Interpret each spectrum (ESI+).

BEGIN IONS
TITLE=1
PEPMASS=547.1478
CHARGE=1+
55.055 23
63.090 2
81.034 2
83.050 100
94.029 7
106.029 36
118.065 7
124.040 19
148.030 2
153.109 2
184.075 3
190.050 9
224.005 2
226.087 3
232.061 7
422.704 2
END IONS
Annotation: [M+H]+ of C25H27N2O10P; a weak lead is CC=C(C)C(=O)OC1C(OP(=O)(O)O)C(O)C(COC(=O)c2cccnc2)OC1n1ccc2ccccc21 or something close to it. Class: Indoles and derivatives. Confidence 0.52. tR 11.1 min.
Assigned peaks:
- m/z 232.061 C12H10NO4+
- m/z 190.050 C10H8NO3+
- m/z 124.040 C6H6NO2+
- m/z 118.065 C8H8N+
- m/z 106.029 C6H4NO+
- m/z 94.029 C5H4NO+
- m/z 83.050 C5H7O+
- m/z 55.055 C4H7+
Possible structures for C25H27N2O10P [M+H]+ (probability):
- CC=C(C)C(=O)OC1C(OP(=O)(O)O)C(O)C(COC(=O)c2cccnc2)OC1n1ccc2ccccc21 0.19
- CC=C(C)C(=O)OCC1OC(n2ccc3ccccc32)C(OC(=O)c2cccnc2)C(OP(=O)(O)O)C1O 0.10
- none of these 0.71

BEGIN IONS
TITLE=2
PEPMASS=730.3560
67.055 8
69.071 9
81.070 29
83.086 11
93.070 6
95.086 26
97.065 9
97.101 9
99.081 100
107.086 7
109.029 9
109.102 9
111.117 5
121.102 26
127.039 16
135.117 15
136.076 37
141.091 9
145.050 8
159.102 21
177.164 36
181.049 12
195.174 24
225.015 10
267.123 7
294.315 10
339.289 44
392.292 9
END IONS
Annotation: Low-mass fragments fit 135.117 C10H15+, 121.102 C9H13+, 111.117 C8H15+, 109.102 C8H13+, 109.029 C6H5O2+, 107.086 C8H11+, 99.081 C6H11O+, 97.101 C7H13+, 97.065 C6H9O+, 95.086 C7H11+, 93.070 C7H9+, 83.086 C6H11+, 81.070 C6H9+, 69.071 C5H9+, 67.055 C5H7+. tR 12.0 min.

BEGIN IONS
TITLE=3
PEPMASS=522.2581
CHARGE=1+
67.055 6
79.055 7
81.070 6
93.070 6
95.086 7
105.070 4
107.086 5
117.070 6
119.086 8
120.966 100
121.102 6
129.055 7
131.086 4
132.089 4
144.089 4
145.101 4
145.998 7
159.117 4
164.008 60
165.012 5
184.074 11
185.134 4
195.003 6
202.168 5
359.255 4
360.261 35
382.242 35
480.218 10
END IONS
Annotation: Low-mass fragments fit 121.102 C9H13+, 119.086 C9H11+, 117.070 C9H9+, 95.086 C7H11+, 93.070 C7H9+, 81.070 C6H9+, 79.055 C6H7+, 67.055 C5H7+. tR 14.7 min.

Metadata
Source: Caenorhabditis elegans
MS platform: Q Exactive HF
Preparation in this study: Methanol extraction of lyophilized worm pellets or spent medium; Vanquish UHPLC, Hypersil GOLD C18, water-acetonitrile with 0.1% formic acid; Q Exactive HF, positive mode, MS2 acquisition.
Sample metadata: genotype: wild type (N2); method: MS2 acquisition: inc1; material: worm body (endo-metabolome)
Study: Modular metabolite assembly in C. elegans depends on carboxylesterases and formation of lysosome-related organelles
Keywords: metabolomics, C. elegans, carboxylesterase, biosynthesis, Lysosome related organelles, Gut granules
